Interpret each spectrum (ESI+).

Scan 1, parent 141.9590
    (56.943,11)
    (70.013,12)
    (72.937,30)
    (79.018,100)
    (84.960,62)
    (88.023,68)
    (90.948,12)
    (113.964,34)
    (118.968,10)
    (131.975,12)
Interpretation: Reads as inorganic or metal-containing ion. A better scan would help confirm this. Retention time: 504 s.

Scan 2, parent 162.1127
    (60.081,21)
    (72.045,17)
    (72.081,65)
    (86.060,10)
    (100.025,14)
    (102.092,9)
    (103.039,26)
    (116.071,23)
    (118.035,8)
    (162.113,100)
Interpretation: Neutral losses: C2H6O to 116.071, C3H9N to 103.039, C2H4O2 to 102.092. Fragments with one fitting formula: 116.071 C5H10NO2+, 103.039 C4H7O3+, 102.092 C5H12NO+, 86.060 C4H8NO+, 72.081 C4H10N+, 72.045 C3H6NO+, 60.081 C3H10N+. Tentative formulas, best first: C7H16NO3+ 0.49. Retention time: 276 s.

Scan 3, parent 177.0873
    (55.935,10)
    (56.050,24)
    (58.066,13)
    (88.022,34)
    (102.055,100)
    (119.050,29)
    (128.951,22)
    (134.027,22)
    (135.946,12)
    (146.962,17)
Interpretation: Ion C6H13N2O4+, likely [M+H]+ of C6H12N2O4; structure open. Much of the strong signal is not assigned to this ion. Retention time: 100 s.

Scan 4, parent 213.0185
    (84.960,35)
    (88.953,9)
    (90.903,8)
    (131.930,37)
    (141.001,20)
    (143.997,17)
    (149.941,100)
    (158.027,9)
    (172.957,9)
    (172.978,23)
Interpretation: Reads as inorganic or metal-containing ion. Retention time: 11 s.

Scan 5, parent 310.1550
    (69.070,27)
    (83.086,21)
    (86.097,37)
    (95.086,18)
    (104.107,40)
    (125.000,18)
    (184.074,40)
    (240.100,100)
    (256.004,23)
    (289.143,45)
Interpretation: Fragments with one fitting formula: 104.107 C5H14NO+, 95.086 C7H11+, 86.097 C5H12N+, 83.086 C6H11+, 69.070 C5H9+. Often a marker: 104.107 (choline); isomers are possible. Retention time: 312 s.

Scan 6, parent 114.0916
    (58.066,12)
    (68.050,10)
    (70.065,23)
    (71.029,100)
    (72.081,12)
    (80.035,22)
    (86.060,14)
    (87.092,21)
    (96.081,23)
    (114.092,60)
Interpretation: Ion C6H12NO+, likely [M+H]+ of C6H11NO; structure open. Retention time: 178 s.

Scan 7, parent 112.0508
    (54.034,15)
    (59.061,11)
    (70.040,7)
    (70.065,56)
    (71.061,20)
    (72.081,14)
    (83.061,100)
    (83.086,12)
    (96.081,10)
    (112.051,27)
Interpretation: Ion C4H6N3O+, likely [M+H]+ of C4H5N3O; structure open. Retention time: 383 s.

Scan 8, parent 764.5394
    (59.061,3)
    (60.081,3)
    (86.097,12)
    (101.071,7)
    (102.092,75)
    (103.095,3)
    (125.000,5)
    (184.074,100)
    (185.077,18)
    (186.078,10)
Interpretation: Fragments with one fitting formula: 102.092 C5H12NO+, 101.071 C4H9N2O+, 86.097 C5H12N+. Retention time: 455 s.

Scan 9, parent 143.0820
    (56.965,12)
    (70.013,18)
    (79.018,100) = C5H3O+ (loss of CH8N2O)
    (88.023,37)
    (91.027,2)
    (102.034,6)
    (121.966,4)
    (143.082,3) = precursor
Interpretation: Tentative composition C6H11N2O2+. The call may need more than this one scan. Retention time: 252 s.

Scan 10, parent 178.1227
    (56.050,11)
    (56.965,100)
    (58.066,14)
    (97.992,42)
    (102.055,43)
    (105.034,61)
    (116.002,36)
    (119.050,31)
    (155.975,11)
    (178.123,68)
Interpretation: Tentative composition C11H16NO+. The call may need more than this one scan. Much of the strong signal is not assigned to this ion. Retention time: 89 s.

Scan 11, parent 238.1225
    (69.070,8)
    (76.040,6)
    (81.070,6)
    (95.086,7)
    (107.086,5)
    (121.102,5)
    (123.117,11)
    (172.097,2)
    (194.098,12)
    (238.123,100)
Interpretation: Tentative composition C16H16NO+. A better scan would help confirm this. Retention time: 135 s.

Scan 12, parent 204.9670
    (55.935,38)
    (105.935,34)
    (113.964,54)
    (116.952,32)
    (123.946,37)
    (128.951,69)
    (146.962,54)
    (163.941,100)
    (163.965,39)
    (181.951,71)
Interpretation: Reads as inorganic or metal-containing ion. Retention time: 482 s.

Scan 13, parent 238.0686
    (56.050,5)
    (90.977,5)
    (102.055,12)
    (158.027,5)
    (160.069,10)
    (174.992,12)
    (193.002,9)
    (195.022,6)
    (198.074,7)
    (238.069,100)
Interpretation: Tentative composition C9H13NNaO5+. This ion alone may not settle the call. Retention time: 33 s.

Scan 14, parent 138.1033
    (56.050,7) = C3H6N+ (loss of C4H6N2)
    (58.029,8)
    (97.040,7)
    (97.076,19) = C5H9N2+ (loss of C2H3N)
    (98.048,19)
    (98.071,25) = C4H8N3+ (loss of C3H4)
    (99.056,8)
    (116.972,7)
    (121.076,7) = C7H9N2+ (loss of NH3)
    (138.103,100) = precursor
Interpretation: Tentative composition C7H12N3+. This ion alone may not settle the call. Retention time: 441 s.

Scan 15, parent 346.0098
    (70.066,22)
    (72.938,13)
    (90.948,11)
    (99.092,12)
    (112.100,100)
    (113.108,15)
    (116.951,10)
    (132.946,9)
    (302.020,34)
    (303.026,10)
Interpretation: Reads as iron adduct ion (FeC10H14N2O8+). Retention time: 540 s.

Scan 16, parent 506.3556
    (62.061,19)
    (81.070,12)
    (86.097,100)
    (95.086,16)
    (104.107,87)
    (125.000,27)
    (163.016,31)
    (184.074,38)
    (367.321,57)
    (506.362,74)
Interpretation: Fragments with one fitting formula: 104.107 C5H14NO+, 95.086 C7H11+, 86.097 C5H12N+, 81.070 C6H9+, 62.061 C2H8NO+. Often a marker: 104.107 (choline); isomers are possible. Retention time: 323 s.

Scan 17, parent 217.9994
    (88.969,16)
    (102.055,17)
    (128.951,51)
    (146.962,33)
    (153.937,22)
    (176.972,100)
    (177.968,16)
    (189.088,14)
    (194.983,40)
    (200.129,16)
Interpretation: Reads as inorganic or metal-containing ion. Retention time: 531 s.

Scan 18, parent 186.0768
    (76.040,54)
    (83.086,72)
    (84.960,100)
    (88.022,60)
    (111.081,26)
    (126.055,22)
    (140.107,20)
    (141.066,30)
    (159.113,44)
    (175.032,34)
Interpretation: Tentative composition C8H12NO4+. This ion alone may not settle the call. Much of the strong signal is not assigned to this ion. Retention time: 145 s.

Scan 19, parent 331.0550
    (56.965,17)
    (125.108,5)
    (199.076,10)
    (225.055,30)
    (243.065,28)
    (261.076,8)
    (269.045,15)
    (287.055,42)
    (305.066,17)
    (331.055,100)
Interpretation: Fragments with one fitting formula: 125.108 C7H13N2+. Tentative formulas, best first: C9H12N6O6P+ 0.08. Retention time: 23 s.

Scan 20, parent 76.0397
    (58.029,33) = C2H4NO+ (loss of H2O)
    (58.066,14)
    (60.045,2)
    (76.040,100) = precursor
Interpretation: [M+H]+ of C2H5NO2; best candidate, uncertain: Glycine, NCC(=O)O. Likely class: Carboxylic acids and derivatives. Retention time: 278 s.
Possible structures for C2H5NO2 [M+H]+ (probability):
- 0.52 Glycine, NCC(=O)O
- 0.48 something else

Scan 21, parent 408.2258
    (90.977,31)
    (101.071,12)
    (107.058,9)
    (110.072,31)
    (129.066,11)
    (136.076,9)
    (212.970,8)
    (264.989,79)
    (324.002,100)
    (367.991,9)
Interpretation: Fragments with one fitting formula: 136.076 C8H10NO+, 129.066 C5H9N2O2+, 110.072 C5H8N3+, 101.071 C4H9N2O+. Often a marker: 110.072 (histidine immonium); isomers are possible. Retention time: 128 s.

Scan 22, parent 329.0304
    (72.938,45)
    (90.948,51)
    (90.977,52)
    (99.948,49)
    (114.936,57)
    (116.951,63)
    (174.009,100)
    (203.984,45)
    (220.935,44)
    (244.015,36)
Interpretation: Reads as inorganic or metal-containing ion. Retention time: 202 s.

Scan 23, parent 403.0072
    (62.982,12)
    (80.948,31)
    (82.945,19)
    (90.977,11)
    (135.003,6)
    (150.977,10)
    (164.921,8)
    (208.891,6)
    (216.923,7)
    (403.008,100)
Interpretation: Reads as inorganic or metal-containing ion. Retention time: 18 s.

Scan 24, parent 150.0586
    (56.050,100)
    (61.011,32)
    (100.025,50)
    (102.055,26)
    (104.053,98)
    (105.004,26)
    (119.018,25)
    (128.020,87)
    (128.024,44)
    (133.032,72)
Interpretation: Likely Methionine, CSCCC(N)C(=O)O (C5H11NO2S, [M+H]+). Much of the strong signal is not assigned to this ion. Retention time: 34 s.

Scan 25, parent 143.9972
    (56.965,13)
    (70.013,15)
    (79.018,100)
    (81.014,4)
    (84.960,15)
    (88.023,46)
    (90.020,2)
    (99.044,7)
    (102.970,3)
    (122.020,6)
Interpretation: Fragments with one fitting formula: 79.018 C5H3O+. Retention time: 101 s.

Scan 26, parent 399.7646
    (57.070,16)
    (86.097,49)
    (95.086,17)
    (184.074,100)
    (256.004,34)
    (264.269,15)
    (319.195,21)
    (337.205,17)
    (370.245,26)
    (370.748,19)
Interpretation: Fragments with one fitting formula: 95.086 C7H11+, 86.097 C5H12N+, 57.070 C4H9+. Retention time: 299 s.

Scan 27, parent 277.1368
    (55.055,7) = C4H7+
    (80.948,10)
    (97.101,6) = C7H13+ (loss of C8H8N2OS)
    (122.027,10)
    (130.051,5)
    (149.024,3)
    (151.033,5) = C7H7N2S+ (loss of C8H14O)
    (195.059,52) = C9H11N2OS+ (loss of C6H10)
    (196.063,4)
    (277.137,100) = precursor
Interpretation: Tentative composition C15H21N2OS+. Retention time: 172 s.
Possible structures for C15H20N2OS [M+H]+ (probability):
- 0.38 2-(2-cyclohexylsulfanylbenzimidazol-1-yl)ethanol, OCCn1c(SC2CCCCC2)nc2ccccc21
- 0.62 something else

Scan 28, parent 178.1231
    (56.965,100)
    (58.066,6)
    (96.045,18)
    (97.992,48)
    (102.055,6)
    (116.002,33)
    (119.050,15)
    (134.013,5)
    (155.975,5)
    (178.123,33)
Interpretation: Tentative composition C11H16NO+. The call may need more than this one scan. Much of the strong signal is not assigned to this ion. Retention time: 182 s.

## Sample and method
Organism or sample type: Mus musculus
Instrument: Q Exactive
Study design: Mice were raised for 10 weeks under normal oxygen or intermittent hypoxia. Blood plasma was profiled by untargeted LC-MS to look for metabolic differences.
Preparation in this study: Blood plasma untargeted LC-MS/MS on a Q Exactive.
Material: blood plasma
Time: 10 weeks
Data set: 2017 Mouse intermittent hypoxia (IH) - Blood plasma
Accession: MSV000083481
